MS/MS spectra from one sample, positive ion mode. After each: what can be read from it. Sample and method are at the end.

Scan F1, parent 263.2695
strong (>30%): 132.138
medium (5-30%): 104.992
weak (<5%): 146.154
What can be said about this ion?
Best ion formula, uncertain: C14H35N2O2+. Confidence 0.74. It comes off at 1786 s.
Peaks:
- 132.138 C7H18NO+

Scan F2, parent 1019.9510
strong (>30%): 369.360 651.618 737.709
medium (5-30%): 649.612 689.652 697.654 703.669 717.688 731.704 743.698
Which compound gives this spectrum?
Best ion formula, uncertain: C72H123O2+. A better scan would help confirm this. Some main peaks are unassigned, so the spectrum may be mixed. It comes off at 1760 s.

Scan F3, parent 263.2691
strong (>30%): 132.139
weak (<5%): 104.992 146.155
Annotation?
Best ion formula, uncertain: C14H35N2O2+. Confidence 0.74. It comes off at 1738 s.
Peaks:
- 132.139 C7H18NO+

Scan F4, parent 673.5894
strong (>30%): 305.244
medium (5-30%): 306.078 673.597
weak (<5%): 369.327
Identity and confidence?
Best ion formula, uncertain: C45H78NaO2+. A better scan would help confirm this. It comes off at 1753 s.

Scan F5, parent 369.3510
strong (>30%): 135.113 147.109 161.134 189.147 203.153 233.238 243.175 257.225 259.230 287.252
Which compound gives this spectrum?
The ion is C27H45+. A better scan would help confirm this. Some main peaks are unassigned, so the spectrum may be mixed. It comes off at 1728 s.

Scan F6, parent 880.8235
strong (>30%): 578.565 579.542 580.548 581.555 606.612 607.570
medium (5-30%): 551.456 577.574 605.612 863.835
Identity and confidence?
The ion is C55H108NO6+. What was isolated is the M+2 isotope of that ion. It comes off at 1735 s.

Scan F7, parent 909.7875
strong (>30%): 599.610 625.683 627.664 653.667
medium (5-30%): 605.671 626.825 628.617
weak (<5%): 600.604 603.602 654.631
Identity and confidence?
The ion is C57H106NaO6+. A better scan would help confirm this. It comes off at 1724 s.

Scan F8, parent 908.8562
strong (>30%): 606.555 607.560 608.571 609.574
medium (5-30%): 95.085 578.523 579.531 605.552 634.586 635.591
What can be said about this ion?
Best ion formula, uncertain: C57H112NO6+. What was isolated is the M+2 isotope of that ion. It comes off at 1771 s.

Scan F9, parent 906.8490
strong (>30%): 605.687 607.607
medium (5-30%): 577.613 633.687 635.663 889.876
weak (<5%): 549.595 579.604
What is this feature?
Best ion formula, uncertain: C57H112NO6+. A better scan would help confirm this. It comes off at 1778 s.

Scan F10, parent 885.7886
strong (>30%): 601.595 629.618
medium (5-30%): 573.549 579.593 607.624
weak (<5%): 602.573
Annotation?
Likely formula C55H106O6 ([M+Na]+, ion C55H106NaO6+). Class: Glycerolipids. A better scan would help confirm this. Confidence 0.92. It comes off at 1775 s.
Peaks:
- 601.595 C41H77O2+

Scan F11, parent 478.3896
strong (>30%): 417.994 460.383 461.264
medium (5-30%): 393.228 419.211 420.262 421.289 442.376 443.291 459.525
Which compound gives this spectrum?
Best ion formula, uncertain: C29H52NO4+. A better scan would help confirm this. It comes off at 1792 s.

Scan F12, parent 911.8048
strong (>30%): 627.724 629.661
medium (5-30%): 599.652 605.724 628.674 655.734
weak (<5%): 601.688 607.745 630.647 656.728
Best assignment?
The ion is C57H108NaO6+. A better scan would help confirm this. It comes off at 1770 s.

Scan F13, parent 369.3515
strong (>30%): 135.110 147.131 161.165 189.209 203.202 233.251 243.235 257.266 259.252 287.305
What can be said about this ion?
The ion is C27H45+. A better scan would help confirm this. Some main peaks are unassigned, so the spectrum may be mixed. It comes off at 1769 s.

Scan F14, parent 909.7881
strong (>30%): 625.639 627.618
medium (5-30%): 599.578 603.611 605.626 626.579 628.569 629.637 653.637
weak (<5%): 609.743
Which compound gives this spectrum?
The ion is C57H106NaO6+. A better scan would help confirm this. It comes off at 1733 s.

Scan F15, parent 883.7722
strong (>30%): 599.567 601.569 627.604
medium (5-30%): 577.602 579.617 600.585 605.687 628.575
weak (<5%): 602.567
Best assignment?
The ion is C55H104NaO6+. A better scan would help confirm this. It comes off at 1735 s.

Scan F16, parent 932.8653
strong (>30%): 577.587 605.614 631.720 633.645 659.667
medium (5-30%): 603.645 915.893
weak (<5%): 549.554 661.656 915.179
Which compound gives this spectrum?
Best ion formula, uncertain: C59H114NO6+. It comes off at 1767 s.

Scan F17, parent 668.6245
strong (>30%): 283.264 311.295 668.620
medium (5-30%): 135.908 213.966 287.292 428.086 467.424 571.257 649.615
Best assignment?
Tentatively the lipid CE 18:2 (C45H76O2, [M+NH4]+). What was isolated is the M+2 isotope of that ion. Confidence 0.58. It comes off at 1720 s.

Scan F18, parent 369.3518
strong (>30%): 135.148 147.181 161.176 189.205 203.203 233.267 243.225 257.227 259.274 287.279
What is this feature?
By mass alone: 161.176 C7H21N4+. It comes off at 1751 s.

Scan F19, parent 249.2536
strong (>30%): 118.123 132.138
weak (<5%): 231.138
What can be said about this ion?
By mass alone: 132.138 C7H18NO+, 118.123 C6H16NO+. It comes off at 1783 s.

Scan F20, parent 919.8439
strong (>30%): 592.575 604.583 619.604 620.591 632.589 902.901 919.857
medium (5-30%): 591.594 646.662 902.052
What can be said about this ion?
Best ion formula, uncertain: C57H111N2O6+. Another ion of the same compound would help confirm this. It comes off at 1739 s.

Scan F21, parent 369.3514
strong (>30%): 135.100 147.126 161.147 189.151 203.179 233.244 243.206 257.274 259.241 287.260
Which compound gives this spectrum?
Best ion formula, uncertain: C27H45+. A better scan would help confirm this. Some main peaks are unassigned, so the spectrum may be mixed. It comes off at 1737 s.

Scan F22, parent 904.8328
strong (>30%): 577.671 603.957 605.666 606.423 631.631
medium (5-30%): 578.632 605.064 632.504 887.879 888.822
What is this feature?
Best ion formula, uncertain: C57H110NO6+. It comes off at 1722 s.

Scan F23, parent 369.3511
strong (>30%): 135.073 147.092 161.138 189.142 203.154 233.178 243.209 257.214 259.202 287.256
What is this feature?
Best ion formula, uncertain: C27H45+. A better scan would help confirm this. Some main peaks are unassigned, so the spectrum may be mixed. It comes off at 1719 s.

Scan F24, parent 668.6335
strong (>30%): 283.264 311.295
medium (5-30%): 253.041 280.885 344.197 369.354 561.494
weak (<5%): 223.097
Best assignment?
Likely the lipid CE 18:1 (C45H78O2, [M+NH4]+). Confidence 0.71. It comes off at 1757 s.
Peaks:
- 283.264 C18H35O2+
- 311.295 C20H39O2+

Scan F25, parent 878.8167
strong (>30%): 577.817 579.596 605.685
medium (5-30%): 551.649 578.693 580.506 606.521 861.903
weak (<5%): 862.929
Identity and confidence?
Best ion formula, uncertain: C55H108NO6+. Confidence 0.79. It comes off at 1724 s.
Peaks:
- 606.521 C38H70O5+•

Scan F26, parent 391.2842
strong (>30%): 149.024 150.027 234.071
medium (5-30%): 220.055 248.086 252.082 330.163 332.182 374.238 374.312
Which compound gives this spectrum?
Likely formula C24H38O4 ([M+H]+, ion C24H39O4+). It comes off at 1755 s.

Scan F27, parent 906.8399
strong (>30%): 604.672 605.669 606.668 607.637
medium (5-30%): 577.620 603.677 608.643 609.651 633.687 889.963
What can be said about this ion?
Best ion formula, uncertain: C57H110NO6+. What was isolated is the M+2 isotope of that ion. It comes off at 1733 s.

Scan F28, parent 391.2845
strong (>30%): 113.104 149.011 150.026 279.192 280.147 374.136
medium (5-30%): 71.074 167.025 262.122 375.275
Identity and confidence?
Best ion formula, uncertain: C24H39O4+. A better scan would help confirm this. Some main peaks are unassigned, so the spectrum may be mixed. It comes off at 1791 s.

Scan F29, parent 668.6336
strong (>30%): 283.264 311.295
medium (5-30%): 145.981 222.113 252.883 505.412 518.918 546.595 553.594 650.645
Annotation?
Tentatively the lipid CE 18:1 (C45H78O2, [M+NH4]+). Confidence 0.56. It comes off at 1766 s.
Peaks:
- 283.264 C18H35O2+
- 311.295 C20H39O2+
- 553.594 C37H77O2+

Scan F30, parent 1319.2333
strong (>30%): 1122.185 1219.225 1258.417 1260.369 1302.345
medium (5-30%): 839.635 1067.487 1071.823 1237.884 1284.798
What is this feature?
Best ion formula, uncertain: C90H160NO4+. Another ion of the same compound would help confirm this. Some main peaks are unassigned, so the spectrum may be mixed. It comes off at 1758 s.

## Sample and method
Sample origin: Homo sapiens
Mass spectrometer: LTQ Velos ETD
Clinical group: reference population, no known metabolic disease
Material: blood plasma
Method: LC-MS/MS lipidomics positive mode
Project: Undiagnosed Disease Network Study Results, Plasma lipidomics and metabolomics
